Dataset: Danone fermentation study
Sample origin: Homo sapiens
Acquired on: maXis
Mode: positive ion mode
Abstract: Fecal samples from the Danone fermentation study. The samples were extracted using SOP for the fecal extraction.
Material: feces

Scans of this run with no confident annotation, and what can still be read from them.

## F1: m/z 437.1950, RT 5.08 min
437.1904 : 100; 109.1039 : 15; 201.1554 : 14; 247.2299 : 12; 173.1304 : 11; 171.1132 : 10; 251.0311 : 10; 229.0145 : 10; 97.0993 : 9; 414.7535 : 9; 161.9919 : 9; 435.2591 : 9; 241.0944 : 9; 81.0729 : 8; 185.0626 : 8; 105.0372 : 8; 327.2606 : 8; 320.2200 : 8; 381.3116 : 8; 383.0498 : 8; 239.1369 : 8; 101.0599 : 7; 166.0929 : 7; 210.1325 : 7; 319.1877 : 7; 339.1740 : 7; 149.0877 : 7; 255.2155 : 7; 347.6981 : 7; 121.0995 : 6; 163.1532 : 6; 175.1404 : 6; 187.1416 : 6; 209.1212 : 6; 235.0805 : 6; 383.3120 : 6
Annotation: Best ion formula, uncertain: C24H30NaO6+. This scan alone may not settle the call.

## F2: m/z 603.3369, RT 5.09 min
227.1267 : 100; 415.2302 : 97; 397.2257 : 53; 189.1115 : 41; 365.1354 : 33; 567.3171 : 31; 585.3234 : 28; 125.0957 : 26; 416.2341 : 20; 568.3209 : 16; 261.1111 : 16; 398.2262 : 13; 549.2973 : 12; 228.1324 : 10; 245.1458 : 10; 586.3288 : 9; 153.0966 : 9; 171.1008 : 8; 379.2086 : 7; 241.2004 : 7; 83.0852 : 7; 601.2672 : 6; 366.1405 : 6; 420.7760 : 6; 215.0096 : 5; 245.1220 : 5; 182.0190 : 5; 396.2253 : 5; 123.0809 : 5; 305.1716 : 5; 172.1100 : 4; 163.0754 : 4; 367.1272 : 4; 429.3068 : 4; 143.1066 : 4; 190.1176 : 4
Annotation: Best ion formula, uncertain: C30H51O12+.
Peak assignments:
  585.3234 = C30H49O11+ (H2O lost)
  568.3209 = C30H48O10+•
  567.3171 = C30H47O10+ (2 H2O lost)
  415.2302 = C21H35O8+ (C9H16O4 lost)
  261.1111 = C15H17O4+
  227.1267 = C12H19O4+
  189.1115 = C9H17O4+
  171.1008 = C9H15O3+
  163.0754 = C10H11O2+
  143.1066 = C8H15O2+
  125.0957 = C8H13O+
  123.0809 = C8H11O+
  83.0852 = C6H11+

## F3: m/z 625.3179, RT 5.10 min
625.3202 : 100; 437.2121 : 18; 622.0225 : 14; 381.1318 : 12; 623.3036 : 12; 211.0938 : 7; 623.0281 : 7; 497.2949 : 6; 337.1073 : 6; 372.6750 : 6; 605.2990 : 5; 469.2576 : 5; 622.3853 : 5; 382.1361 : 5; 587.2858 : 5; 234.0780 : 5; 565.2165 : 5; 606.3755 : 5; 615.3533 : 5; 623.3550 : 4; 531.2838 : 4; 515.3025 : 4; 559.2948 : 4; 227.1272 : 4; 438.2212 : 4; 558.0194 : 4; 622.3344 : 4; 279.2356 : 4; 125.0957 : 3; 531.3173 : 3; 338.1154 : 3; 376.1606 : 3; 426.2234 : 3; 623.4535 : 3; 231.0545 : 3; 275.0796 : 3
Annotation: Best ion formula, uncertain: C30H50NaO12+. This scan alone may not settle the call.

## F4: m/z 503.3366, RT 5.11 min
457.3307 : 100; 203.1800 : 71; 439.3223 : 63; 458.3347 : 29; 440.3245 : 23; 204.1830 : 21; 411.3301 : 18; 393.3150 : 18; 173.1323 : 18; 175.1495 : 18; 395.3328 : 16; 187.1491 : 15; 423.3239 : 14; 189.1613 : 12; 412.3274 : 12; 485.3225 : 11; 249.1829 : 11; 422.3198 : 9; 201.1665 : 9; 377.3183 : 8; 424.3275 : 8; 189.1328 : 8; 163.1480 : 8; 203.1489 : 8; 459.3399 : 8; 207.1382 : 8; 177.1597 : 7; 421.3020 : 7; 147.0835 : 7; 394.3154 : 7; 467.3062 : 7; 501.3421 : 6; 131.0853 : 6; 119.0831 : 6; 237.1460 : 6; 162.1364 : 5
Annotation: Tentatively Medicagenic acid, CC1(C)CCC2(C(=O)O)CCC3(C)C(=CCC4C5(C)CC(O)C(O)C(C)(C(=O)O)C5CCC43C)C2C1 (C30H46O6, [M+H]+). This scan alone may not settle the call. (p = 0.57).
Peak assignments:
  457.3307 = C29H45O4+ (CH2O2 lost)
  439.3223 = C29H43O3+ (CH2O2 + H2O lost)
  423.3239 = C29H43O2+ (CH4O4 lost)
  393.3150 = C28H41O+ (C2H6O5 lost)
  377.3183 = C28H41+ (C2H6O6 lost)
  207.1382 = C13H19O2+
  203.1800 = C15H23+
  173.1323 = C13H17+
  163.1480 = C12H19+
  131.0853 = C10H11+
Ranked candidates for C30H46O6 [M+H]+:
  57% Medicagenic acid, CC1(C)CCC2(C(=O)O)CCC3(C)C(=CCC4C5(C)CC(O)C(O)C(C)(C(=O)O)C5CCC43C)C2C1
  43% none of these

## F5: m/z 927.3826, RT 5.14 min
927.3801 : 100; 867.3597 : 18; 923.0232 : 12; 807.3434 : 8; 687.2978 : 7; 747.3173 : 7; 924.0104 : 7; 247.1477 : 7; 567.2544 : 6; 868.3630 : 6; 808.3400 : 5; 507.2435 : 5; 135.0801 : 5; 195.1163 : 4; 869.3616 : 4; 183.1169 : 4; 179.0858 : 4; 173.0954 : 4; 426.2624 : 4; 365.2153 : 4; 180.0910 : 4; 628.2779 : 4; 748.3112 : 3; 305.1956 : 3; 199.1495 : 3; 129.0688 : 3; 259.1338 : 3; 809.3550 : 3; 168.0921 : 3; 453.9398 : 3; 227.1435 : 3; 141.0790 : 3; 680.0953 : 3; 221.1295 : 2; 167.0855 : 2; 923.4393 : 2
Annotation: Mass differences fit C2H4O2 to 867.3597, C6H12O6 to 747.3173. Fragments with one fitting formula: 129.0688 C10H9+.

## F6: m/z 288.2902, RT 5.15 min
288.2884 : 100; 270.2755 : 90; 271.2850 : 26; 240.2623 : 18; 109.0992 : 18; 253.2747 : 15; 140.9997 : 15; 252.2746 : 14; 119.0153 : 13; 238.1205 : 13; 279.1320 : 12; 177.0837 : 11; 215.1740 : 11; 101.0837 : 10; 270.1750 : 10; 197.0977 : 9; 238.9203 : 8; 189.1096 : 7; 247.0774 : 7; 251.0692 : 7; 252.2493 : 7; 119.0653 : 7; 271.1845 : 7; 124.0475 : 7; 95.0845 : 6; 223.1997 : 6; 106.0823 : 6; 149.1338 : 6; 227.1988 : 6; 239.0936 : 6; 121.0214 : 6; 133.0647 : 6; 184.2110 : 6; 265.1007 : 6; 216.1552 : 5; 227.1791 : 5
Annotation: Best ion formula, uncertain: C17H38NO2+.

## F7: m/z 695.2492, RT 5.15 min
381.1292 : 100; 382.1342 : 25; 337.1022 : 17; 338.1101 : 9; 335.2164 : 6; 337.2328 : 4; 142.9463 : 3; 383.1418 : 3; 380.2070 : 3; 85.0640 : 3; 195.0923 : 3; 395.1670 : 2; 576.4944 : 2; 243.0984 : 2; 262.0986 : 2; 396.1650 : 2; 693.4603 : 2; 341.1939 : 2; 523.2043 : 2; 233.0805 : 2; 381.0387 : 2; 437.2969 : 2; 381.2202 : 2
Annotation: Formula candidates: C28H43N2O18+, score 0.33.

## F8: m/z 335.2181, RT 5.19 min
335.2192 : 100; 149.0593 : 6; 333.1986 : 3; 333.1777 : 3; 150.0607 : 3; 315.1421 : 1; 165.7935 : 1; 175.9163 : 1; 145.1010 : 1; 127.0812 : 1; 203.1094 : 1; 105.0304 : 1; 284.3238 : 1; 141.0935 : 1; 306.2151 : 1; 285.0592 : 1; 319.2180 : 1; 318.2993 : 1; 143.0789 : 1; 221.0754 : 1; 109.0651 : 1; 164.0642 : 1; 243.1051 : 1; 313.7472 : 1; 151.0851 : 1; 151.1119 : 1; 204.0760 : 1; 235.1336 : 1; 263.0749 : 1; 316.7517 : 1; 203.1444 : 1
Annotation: Ion formula C18H32NaO4+; adduct and structure open. This scan alone may not settle the call.

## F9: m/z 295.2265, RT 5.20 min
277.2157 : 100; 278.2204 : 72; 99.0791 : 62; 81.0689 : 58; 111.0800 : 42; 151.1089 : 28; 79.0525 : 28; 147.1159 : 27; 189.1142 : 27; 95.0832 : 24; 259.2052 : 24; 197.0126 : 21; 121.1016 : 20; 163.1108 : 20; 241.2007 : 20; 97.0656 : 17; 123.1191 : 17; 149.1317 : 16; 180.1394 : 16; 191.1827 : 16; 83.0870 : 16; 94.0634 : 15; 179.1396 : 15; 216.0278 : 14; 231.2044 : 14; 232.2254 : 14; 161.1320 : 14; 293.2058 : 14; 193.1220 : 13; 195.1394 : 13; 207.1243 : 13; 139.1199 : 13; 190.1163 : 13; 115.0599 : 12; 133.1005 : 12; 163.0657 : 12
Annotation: Mass differences fit H2O to 277.2157, 2 H2O to 259.2052. Fragments with one fitting formula: 161.1320 C12H17+, 149.1317 C11H17+, 147.1159 C11H15+, 133.1005 C10H13+, 121.1016 C9H13+, 97.0656 C6H9O+, 81.0689 C6H9+.

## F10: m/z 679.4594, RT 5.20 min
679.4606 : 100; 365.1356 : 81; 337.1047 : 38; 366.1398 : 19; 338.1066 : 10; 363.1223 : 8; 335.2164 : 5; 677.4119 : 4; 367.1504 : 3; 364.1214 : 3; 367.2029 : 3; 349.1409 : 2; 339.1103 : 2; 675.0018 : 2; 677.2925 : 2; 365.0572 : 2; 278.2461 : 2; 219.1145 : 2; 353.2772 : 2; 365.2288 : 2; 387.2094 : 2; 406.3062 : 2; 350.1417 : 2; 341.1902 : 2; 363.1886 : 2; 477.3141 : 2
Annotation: Best ion formula, uncertain: C33H68NaO12+. This ion alone may not settle the call.

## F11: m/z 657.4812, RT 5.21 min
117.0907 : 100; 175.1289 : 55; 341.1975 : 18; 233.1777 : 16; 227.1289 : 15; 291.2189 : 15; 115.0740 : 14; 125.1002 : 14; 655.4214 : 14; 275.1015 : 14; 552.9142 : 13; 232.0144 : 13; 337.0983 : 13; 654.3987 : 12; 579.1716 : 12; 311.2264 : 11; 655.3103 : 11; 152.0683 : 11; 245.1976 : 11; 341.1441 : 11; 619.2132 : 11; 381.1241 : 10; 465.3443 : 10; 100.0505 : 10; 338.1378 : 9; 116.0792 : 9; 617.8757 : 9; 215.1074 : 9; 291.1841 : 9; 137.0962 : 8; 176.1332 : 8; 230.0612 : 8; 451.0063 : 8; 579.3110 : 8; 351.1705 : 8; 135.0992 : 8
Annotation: Ion formula C33H69O12+; adduct and structure open. This scan alone may not settle the call.

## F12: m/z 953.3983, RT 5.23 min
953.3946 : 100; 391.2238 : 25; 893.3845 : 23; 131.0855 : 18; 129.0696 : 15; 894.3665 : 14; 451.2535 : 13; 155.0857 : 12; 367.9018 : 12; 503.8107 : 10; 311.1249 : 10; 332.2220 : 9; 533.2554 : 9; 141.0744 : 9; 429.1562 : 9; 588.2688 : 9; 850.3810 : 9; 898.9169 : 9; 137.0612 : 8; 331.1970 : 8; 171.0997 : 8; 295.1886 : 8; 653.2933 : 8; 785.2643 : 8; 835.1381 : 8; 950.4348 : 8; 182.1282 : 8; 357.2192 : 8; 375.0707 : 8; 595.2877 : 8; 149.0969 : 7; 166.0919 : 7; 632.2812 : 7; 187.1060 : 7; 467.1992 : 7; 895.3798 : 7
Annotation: Best ion formula, uncertain: C44H66NaO21+. This scan alone may not settle the call. (p = 0.84).
Peak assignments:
  953.3946 = precursor
  653.2933 = C34H46NaO11+
  451.2535 = C21H39O10+
  391.2238 = C24H32NaO3+
  375.0707 = C18H15O9+
  311.1249 = C17H20NaO4+
  171.0997 = C7H16NaO3+
  155.0857 = C12H11+
  131.0855 = C10H11+
  129.0696 = C10H9+

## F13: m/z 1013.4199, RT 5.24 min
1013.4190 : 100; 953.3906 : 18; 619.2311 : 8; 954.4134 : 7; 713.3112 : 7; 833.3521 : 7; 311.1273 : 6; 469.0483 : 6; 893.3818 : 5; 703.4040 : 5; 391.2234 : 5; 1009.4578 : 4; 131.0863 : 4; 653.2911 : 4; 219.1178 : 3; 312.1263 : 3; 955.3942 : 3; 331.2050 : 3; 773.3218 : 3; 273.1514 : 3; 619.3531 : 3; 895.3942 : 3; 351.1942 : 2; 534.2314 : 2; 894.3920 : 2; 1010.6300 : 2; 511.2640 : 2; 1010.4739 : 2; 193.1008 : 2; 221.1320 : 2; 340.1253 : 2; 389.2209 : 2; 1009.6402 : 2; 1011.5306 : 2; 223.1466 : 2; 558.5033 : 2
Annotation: Best ion formula, uncertain: C46H70NaO23+. This scan alone may not settle the call. (p = 0.79).
Peak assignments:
  1013.4190 = precursor
  954.4134 = C46H66O21+•
  894.3920 = C44H62O19+•
  833.3521 = C40H58NaO17+ (C6H12O6 lost)
  713.3112 = C36H50NaO13+
  653.2911 = C34H46NaO11+
  619.3531 = C27H55O15+
  619.2311 = C20H43O21+
  391.2234 = C24H32NaO3+
  340.1253 = C27H16+•
  331.2050 = C24H27O+
  311.1273 = C19H19O4+
  221.1320 = C17H17+
  193.1008 = C15H13+
  131.0863 = C10H11+

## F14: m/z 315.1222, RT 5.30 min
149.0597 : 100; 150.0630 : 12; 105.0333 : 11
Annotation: Tentatively Diethylene glycol dibenzoate, O=C(OCCOCCOC(=O)c1ccccc1)c1ccccc1 (C18H18O5, [M+H]+). (p = 0.62).
Peak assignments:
  149.0597 = C9H9O2+ (C9H10O3 lost)
  105.0333 = C7H5O+
Ranked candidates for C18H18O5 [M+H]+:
  62% Diethylene glycol dibenzoate, O=C(OCCOCCOC(=O)c1ccccc1)c1ccccc1
  38% none of these

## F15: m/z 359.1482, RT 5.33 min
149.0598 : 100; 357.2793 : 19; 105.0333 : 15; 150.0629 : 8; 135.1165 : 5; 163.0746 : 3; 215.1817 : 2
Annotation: Tentatively Triethylene glycol dibenzoate, O=C(OCCOCCOCCOC(=O)c1ccccc1)c1ccccc1 (C20H22O6, [M+H]+). Likely class: Benzene and substituted derivatives. (p = 0.60).
Peak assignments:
  149.0598 = C9H9O2+
  135.1165 = C10H15+
  105.0333 = C7H5O+
Ranked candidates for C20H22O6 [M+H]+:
  60% Triethylene glycol dibenzoate, O=C(OCCOCCOCCOC(=O)c1ccccc1)c1ccccc1
  40% none of these
